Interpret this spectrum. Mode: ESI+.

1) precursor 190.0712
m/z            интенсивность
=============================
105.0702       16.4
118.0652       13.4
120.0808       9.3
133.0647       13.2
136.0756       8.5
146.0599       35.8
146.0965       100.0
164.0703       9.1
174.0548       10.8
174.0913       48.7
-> Tentative composition C7H12NO5+. Another ion of the same compound would help confirm this. Some main peaks are unassigned, so the spectrum may be mixed. Retention 5.4 min.

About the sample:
Acquired on: Q Exactive
Run type: medium control
Extract: methanol
Project: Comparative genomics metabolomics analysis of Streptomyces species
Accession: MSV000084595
